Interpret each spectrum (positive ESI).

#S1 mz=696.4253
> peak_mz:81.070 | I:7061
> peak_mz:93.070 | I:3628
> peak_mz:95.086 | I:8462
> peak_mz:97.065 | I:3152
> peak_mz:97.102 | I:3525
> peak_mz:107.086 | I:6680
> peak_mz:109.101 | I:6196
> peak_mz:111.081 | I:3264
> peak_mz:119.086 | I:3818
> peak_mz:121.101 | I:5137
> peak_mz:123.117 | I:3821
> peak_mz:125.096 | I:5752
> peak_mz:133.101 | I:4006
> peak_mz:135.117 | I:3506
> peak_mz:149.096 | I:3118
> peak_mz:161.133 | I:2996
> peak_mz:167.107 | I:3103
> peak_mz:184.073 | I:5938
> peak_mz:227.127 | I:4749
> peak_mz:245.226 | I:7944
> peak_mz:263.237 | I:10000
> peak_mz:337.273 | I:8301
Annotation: Low-mass fragments fit 161.133 C12H17+, 135.117 C10H15+, 133.101 C10H13+, 123.117 C9H15+, 121.101 C9H13+, 119.086 C9H11+, 111.081 C7H11O+, 109.101 C8H13+, 107.086 C8H11+, 97.102 C7H13+, 97.065 C6H9O+, 95.086 C7H11+, 93.070 C7H9+, 81.070 C6H9+. Tentative formulas, best first: C44H58NO6+, score 0.25; C37H63NO9P+, score 0.15. Elutes at 300 s.

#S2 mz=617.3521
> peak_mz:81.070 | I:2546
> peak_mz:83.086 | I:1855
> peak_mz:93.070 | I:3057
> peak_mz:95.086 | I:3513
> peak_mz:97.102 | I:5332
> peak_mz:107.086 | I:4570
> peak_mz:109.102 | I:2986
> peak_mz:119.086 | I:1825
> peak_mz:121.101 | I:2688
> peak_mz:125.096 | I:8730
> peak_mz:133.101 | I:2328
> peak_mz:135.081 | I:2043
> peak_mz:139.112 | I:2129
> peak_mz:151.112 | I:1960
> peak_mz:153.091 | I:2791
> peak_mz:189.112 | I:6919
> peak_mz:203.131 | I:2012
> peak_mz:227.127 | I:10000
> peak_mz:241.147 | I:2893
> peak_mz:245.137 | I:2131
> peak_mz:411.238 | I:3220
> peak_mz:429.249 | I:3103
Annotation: Ion formula probably C31H53O12+. Another ion of the same compound would help confirm this. Elutes at 300 s.
Assigned peaks: 81.070 = C6H9+; 83.086 = C6H11+; 93.070 = C7H9+; 95.086 = C7H11+; 97.102 = C7H13+; 107.086 = C8H11+; 109.102 = C8H13+; 119.086 = C9H11+; 121.101 = C9H13+; 133.101 = C10H13+; 139.112 = C9H15O+; 151.112 = C10H15O+; 153.091 = C9H13O2+; 189.112 = C9H17O4+; 227.127 = C12H19O4+; 245.137 = C12H21O5+; 411.238 = C22H35O7+; 429.249 = C22H37O8+ (loss of C9H16O4)

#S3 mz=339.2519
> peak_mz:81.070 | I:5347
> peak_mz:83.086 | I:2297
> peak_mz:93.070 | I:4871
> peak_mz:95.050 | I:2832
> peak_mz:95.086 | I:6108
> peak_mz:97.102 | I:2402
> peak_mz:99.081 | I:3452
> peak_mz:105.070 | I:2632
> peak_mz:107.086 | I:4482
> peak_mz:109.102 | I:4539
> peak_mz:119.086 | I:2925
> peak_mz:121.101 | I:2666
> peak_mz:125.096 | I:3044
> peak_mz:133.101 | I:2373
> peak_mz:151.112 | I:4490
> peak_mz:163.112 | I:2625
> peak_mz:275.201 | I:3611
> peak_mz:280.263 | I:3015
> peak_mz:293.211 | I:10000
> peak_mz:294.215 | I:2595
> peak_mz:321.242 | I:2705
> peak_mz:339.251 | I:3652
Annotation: Tentatively the lipid FA 18:3;O2 ethyl ester (C20H34O4, [M+H]+). Elutes at 300 s.
Assigned peaks: 81.070 = C6H9+; 83.086 = C6H11+; 93.070 = C7H9+; 95.050 = C6H7O+; 95.086 = C7H11+; 97.102 = C7H13+; 99.081 = C6H11O+; 105.070 = C8H9+; 107.086 = C8H11+; 109.102 = C8H13+; 119.086 = C9H11+; 121.101 = C9H13+; 133.101 = C10H13+; 151.112 = C10H15O+ (loss of C10H20O3); 163.112 = C11H15O+ (loss of C9H20O3); 275.201 = C18H27O2+ (loss of C2H8O2); 293.211 = C18H29O3+ (loss of C2H6O); 321.242 = C20H33O3+ (loss of H2O); 339.251 = C20H35O4+ precursor

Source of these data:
Listed for the study as a whole: Homo sapiens, environmental samples
Acquired on: Orbitrap (Q-Exactive)
Study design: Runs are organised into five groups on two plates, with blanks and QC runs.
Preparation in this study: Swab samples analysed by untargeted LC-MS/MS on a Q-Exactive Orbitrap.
Run details: material: swab
